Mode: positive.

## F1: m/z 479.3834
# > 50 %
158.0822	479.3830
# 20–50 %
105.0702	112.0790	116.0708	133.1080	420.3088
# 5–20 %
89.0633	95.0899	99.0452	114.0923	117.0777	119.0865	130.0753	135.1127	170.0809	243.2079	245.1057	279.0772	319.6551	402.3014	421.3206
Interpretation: Precursor loses C3H9N to 420.3088. By mass alone: 135.1127 C5H15N2O2+, 116.0708 C5H10NO2+, 105.0702 C8H9+. RT 5.6 min.

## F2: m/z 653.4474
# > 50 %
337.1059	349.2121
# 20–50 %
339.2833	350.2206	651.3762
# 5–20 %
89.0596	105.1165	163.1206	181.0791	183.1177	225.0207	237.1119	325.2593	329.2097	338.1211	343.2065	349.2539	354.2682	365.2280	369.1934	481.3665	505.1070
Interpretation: By mass alone: 89.0596 C4H9O2+. Often a marker: 89.0596 (polyethylene glycol unit); isomers are possible. RT 7.8 min.

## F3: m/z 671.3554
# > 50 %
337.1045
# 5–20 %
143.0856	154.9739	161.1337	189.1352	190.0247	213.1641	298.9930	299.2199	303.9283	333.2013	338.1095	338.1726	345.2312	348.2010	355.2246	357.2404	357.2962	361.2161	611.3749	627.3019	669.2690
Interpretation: By mass alone: 143.0856 C11H11+. RT 7.3 min.

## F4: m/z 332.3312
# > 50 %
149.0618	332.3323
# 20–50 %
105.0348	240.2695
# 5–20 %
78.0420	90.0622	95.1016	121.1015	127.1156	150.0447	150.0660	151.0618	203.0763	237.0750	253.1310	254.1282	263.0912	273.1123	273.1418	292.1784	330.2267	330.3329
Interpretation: Tentative composition C23H42N+. Some main peaks are unassigned, so the spectrum may be mixed. RT 11.6 min.

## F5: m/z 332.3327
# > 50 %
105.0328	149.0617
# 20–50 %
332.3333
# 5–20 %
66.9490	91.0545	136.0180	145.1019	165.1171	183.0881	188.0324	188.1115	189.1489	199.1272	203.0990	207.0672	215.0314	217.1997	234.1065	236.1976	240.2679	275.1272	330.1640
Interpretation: By mass alone: 91.0545 C7H7+. Often a marker: 91.0545 (benzyl or tropylium); isomers are possible. RT 10.6 min.

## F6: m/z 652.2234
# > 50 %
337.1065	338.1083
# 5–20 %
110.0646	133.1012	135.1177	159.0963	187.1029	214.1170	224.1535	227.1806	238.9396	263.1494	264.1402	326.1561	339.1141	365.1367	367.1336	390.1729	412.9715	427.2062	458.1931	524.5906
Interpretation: By mass alone: 135.1177 C10H15+, 133.1012 C10H13+. RT 3.6 min.

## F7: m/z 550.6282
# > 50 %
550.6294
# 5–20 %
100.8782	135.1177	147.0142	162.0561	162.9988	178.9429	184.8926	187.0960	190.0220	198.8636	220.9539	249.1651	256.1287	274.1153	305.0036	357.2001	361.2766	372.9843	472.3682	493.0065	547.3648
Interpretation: Tentative composition C38H80N+. Some main peaks are unassigned, so the spectrum may be mixed. RT 10.6 min.

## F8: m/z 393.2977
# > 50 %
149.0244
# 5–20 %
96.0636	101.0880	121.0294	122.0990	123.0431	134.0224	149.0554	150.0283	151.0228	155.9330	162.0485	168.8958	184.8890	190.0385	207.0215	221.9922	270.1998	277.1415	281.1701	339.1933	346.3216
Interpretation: Tentative composition C22H42NaO4+. This spectrum alone may not be enough to confirm it. RT 9.0 min.

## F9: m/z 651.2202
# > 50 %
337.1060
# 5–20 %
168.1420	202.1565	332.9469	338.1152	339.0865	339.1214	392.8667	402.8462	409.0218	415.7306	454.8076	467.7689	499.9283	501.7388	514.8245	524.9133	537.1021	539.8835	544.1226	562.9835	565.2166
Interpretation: Tentative composition C36H36NaO10+. Some main peaks are unassigned, so the spectrum may be mixed. RT 13.6 min.

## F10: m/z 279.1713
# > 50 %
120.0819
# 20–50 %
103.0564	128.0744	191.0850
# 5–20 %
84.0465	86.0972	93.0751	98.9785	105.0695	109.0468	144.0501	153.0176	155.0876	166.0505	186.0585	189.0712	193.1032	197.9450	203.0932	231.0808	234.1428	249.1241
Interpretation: By mass alone: 105.0695 C8H9+, 86.0972 C5H12N+. Often a marker: 86.0972 (leucine or isoleucine immonium); isomers are possible. RT 3.0 min.

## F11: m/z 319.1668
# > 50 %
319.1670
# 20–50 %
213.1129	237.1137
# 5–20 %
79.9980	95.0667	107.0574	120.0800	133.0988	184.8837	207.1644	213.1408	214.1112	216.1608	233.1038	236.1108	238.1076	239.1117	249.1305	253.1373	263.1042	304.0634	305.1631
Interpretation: Precursor loses C4H8 to 263.1042. By mass alone: 120.0800 C8H10N+. Often a marker: 120.0800 (phenylalanine immonium); isomers are possible. RT 11.6 min.

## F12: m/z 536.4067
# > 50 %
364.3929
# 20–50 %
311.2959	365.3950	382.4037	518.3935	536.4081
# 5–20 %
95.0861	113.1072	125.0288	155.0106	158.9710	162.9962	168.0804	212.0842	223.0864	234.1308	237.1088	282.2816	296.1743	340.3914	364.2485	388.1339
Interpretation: By mass alone: 113.1072 C6H13N2+, 95.0861 C7H11+. RT 8.9 min.

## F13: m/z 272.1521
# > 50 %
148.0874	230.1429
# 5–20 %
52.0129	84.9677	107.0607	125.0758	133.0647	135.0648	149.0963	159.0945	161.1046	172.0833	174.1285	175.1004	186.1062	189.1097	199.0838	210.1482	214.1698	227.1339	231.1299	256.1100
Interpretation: Precursor loses C2H2O to 230.1429. By mass alone: 149.0963 C10H13O+, 107.0607 C6H7N2+. RT 10.7 min.

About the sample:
Study organism: Porites
MS platform: maXis
Study design: Metabolomics of coral and algal interface samples, with Porites coral listed as the organism. Blanks and pooled QC runs are included.
Sample metadata: method: maXis QTOF
Title: Coral Interface Metabolomics
